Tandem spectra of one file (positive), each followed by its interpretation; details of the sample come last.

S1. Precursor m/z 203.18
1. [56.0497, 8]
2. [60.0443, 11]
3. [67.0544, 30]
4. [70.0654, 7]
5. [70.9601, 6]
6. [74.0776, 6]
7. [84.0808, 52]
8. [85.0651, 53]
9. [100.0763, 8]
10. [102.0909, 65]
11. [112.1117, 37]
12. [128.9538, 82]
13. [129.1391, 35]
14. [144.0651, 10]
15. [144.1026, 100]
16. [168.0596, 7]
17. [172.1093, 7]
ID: Possibly a dimer of the ion at 102.0909. Small ions: 67.0544 C5H7+. RT = 13.8 min

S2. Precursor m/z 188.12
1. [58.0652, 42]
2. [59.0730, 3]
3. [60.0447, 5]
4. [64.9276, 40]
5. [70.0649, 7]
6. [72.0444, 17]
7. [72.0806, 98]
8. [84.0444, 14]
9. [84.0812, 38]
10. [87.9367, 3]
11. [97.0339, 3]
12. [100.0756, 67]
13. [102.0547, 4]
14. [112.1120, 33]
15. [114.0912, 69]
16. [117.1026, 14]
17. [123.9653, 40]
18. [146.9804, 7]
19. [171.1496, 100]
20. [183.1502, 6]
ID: Small ions: 112.1120 C7H14N+, 84.0812 C5H10N+, 72.0806 C4H10N+, 70.0649 C4H8N+, 58.0652 C3H8N+. Often a marker: 84.0812 (lysine or pipecolate immonium); isomers are possible. RT = 13.8 min

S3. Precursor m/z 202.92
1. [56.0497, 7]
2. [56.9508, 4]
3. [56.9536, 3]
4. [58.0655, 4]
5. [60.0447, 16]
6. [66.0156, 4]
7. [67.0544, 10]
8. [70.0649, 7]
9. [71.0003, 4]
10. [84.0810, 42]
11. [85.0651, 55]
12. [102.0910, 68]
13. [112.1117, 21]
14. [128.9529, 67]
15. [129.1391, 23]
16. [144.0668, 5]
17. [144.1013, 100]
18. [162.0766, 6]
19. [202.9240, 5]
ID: No confident match or formula. RT = 13.9 min

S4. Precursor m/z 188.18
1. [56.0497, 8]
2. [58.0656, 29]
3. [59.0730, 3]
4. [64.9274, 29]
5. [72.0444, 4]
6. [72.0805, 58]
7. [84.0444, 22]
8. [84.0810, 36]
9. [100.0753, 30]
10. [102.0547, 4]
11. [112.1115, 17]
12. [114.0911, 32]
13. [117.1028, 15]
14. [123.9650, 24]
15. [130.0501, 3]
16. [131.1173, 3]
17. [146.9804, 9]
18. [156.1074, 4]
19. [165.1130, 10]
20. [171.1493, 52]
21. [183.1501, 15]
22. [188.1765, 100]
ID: No confident match or formula. RT = 13.9 min

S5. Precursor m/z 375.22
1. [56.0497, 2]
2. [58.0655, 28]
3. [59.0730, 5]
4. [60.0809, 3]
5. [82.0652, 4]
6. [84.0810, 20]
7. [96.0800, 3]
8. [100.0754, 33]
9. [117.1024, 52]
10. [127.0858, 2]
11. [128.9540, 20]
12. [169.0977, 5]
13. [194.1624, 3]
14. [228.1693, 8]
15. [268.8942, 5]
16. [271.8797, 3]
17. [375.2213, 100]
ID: Small ions: 169.0977 C8H13N2O2+, 117.1024 C5H13N2O+, 100.0754 C5H10NO+, 84.0810 C5H10N+, 82.0652 C5H8N+, 60.0809 C3H10N+, 58.0655 C3H8N+. Often a marker: 84.0810 (lysine or pipecolate immonium); isomers are possible. RT = 13.9 min

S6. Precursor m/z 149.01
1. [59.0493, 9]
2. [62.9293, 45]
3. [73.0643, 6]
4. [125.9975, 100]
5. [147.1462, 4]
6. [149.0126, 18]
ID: No annotation. RT = 13.9 min

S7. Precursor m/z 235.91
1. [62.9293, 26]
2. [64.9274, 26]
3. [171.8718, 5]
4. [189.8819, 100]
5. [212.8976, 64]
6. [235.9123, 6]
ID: Likely inorganic or metal-containing ion. RT = 13.9 min

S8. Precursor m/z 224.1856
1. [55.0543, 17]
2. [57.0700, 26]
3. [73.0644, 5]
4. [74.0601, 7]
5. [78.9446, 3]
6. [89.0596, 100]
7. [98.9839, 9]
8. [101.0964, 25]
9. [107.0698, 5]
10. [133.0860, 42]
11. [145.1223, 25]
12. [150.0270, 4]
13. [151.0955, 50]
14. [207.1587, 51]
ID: Not annotated. RT = 13.9 min

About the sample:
Species: Homo sapiens
Instrument: Q Exactive
Sample metadata: clinical group: resistant hypertension patients; material: urine; smoking: NonSmoker; extract: chloroform/methanol/water (1:3:1); method: pHILIC, Q Exactive, positive mode MS/MS
Project: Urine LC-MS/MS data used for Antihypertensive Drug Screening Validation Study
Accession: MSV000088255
